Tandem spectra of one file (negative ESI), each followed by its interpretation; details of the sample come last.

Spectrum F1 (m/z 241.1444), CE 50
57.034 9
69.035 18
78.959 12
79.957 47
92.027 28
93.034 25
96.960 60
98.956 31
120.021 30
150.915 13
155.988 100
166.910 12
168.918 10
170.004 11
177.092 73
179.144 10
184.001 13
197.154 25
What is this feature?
C13H21O4-; most likely C13H22O4 as [M-H]-. No structure assigned. Some main peaks are unassigned, so the spectrum may be mixed.

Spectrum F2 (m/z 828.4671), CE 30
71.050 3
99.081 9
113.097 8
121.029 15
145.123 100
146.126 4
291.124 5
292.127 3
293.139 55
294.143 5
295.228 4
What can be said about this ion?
Small ions: 145.123 C8H17O2-, 113.097 C7H13O-, 99.081 C6H11O-.

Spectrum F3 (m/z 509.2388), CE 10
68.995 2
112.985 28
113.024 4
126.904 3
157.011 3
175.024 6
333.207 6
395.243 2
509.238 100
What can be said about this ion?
Losses from the precursor: C6H8O6 to 333.207. Small ions: 113.024 C5H5O3-. Possible markers: 113.024 (hexuronic acid or hexose fragment).

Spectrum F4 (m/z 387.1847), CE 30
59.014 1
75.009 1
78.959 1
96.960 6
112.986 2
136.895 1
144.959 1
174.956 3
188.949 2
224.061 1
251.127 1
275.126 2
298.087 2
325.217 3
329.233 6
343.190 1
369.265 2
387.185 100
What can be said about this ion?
Best ion formula, uncertain: C19H31O6S-.

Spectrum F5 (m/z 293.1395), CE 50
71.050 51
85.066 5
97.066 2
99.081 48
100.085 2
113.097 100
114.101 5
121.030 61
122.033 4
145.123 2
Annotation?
Tentatively Mono(2-ethyl-5-hydroxyhexyl)phthalate, CCC(CCC(C)O)COC(=O)c1ccccc1C(=O)O or a related isomer (C16H22O5, [M-H]-). Class: Benzene and substituted derivatives. Estimated probability 0.65.
Assigned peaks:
71.050 C4H7O-
85.066 C5H9O-
99.081 C6H11O-
113.097 C7H13O-
121.030 C7H5O2-
Candidates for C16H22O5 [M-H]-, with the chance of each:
Mono(2-ethyl-5-hydroxyhexyl)phthalate, CCC(CCC(C)O)COC(=O)c1ccccc1C(=O)O 40%
CCCC(O)C(CC)COC(=O)c1ccccc1C(=O)O (in silico) 3%
not listed 57%

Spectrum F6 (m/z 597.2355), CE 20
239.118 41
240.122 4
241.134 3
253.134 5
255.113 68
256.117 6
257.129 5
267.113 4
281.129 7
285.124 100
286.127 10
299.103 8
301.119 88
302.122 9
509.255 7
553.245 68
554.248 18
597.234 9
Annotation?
C33H33N4O7-; most likely C33H34N4O7 as [M-H]-. No structure assigned. Estimated probability 0.72.
Assigned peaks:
239.118 C15H15N2O-
253.134 C16H17N2O-
255.113 C15H15N2O2-
257.129 C15H17N2O2-
281.129 C17H17N2O2-
285.124 C16H17N2O3-
299.103 C16H15N2O4-
301.119 C16H17N2O4-
509.255 C31H33N4O3-
553.245 C32H33N4O5-
597.234 C33H33N4O7- (precursor)

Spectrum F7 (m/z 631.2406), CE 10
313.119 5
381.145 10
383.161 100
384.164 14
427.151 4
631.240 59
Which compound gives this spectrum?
Candidate ion formulas, none certain: C33H35N4O9- (score 0.13, explains 100%).

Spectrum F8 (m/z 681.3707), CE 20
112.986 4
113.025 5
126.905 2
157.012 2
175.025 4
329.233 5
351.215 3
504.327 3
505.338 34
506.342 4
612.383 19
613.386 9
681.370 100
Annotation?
Losses from the precursor: C6H8O6 to 505.338. Small ions: 113.025 C5H5O3-. Possible markers: 113.025 (hexuronic acid or hexose fragment).

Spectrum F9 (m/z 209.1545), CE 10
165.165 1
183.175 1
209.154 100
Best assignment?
Best ion formula, uncertain: C13H21O2-. This scan alone may not settle the call.

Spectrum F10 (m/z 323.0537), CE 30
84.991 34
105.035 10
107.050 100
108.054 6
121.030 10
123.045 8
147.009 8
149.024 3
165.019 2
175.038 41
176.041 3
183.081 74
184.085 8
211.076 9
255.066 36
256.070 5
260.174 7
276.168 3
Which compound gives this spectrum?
Small ions: 123.045 C7H7O2-, 107.050 C7H7O-.

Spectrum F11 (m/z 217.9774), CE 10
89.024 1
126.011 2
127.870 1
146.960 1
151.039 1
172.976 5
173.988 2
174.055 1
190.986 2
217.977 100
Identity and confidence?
Losses from the precursor: CO2 to 173.988.

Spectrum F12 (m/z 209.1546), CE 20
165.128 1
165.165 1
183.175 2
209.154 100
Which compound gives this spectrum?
C13H21O2-; most likely C13H22O2 as [M-H]-. No structure assigned. Estimated probability 0.93.
Assigned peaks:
165.128 C11H17O-
165.165 C12H21-
209.154 C13H21O2- (precursor)

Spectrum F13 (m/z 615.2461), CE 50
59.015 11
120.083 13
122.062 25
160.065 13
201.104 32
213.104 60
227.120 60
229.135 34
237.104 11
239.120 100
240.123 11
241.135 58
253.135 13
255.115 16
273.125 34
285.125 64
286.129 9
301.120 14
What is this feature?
The ion is C33H35N4O8-. This scan alone may not settle the call.

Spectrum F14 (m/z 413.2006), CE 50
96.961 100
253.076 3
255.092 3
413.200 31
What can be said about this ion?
Candidate ion formulas, none certain: C21H33O6S- (score 0.21, explains 58%).

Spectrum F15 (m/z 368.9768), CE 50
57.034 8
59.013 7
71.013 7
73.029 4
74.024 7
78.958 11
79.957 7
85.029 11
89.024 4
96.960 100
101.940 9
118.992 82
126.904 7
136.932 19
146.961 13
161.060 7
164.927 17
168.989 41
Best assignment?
Small ions: 85.029 C4H5O2-, 74.024 C2H4NO2-, 71.013 C3H3O2-, 59.013 C2H3O2-, 57.034 C3H5O-.

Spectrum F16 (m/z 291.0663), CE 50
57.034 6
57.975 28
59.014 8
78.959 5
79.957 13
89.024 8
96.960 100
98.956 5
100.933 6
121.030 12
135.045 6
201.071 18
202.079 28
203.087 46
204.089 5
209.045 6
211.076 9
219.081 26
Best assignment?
The ion is C18H11O4-. This scan alone may not settle the call. Some main peaks are unassigned, so the spectrum may be mixed.

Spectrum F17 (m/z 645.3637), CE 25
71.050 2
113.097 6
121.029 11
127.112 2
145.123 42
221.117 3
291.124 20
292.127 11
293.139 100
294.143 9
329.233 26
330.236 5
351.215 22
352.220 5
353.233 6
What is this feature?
Small ions: 145.123 C8H17O2-, 113.097 C7H13O-.

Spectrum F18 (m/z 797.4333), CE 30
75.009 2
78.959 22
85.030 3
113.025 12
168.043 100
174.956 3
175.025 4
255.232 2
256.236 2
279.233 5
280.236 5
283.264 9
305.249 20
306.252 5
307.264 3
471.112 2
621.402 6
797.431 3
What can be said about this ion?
Best ion formula, uncertain: C41H65O15-. Estimated probability 0.57.
Assigned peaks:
113.025 C5H5O3-
168.043 C8H8O4-•
175.025 C6H7O6-
279.233 C18H31O2-
283.264 C18H35O2-
305.249 C20H33O2-
621.402 C35H57O9-
797.431 C41H65O15- (precursor)

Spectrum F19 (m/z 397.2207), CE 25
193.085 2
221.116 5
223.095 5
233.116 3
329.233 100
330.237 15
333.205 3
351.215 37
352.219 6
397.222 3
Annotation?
Best ion formula, uncertain: C21H33O7-. Estimated probability 0.60.

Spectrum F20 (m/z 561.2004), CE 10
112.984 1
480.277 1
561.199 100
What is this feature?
The ion is C25H37O12S-. This scan alone may not settle the call.

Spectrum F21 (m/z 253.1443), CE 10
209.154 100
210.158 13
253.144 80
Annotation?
Likely C=C1C(=O)OC(CCCCCCCC)C1C(=O)O (C14H22O4, [M-H]-). Estimated probability 0.81.
Assigned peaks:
209.154 C13H21O2-
253.144 C14H21O4- (precursor)
Candidates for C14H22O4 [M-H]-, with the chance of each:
C=C1C(=O)OC(CCCCCCCC)C1C(=O)O 81%
not listed 19%

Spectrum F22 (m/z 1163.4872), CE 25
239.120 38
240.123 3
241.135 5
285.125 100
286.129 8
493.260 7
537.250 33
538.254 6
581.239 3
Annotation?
Best ion formula, uncertain: C66H67N8O12-. Estimated probability 0.58.
Assigned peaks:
239.120 C15H15N2O-
285.125 C16H17N2O3-

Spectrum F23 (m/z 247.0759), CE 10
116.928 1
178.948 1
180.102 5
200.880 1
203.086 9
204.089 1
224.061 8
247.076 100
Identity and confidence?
Best ion formula, uncertain: C17H11O2-.

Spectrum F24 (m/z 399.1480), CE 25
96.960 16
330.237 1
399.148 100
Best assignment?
Best ion formula, uncertain: C19H27O7S-. Estimated probability 0.66.
Assigned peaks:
96.960 HO4S-
399.148 C19H27O7S- (precursor)

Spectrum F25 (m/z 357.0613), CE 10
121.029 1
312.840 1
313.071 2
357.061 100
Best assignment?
C18H13O8-; most likely C18H14O8 as [M-H]-. No structure assigned. Estimated probability 0.90.
Assigned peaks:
121.029 C7H5O2-
313.071 C17H13O6-
357.061 C18H13O8- (precursor)
Candidates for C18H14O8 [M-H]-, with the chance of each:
4-[2-(4-carboxybenzoyl)oxyethoxycarbonyl]benzoic acid, O=C(O)c1ccc(C(=O)OCCOC(=O)c2ccc(C(=O)O)cc2)cc1 45%
3-[2-(4-carboxybenzoyl)oxyethoxycarbonyl]benzoic acid, O=C(O)c1ccc(C(=O)OCCOC(=O)c2cccc(C(=O)O)c2)cc1 12%
not listed 43%

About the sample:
Study organism: Homo sapiens
Study: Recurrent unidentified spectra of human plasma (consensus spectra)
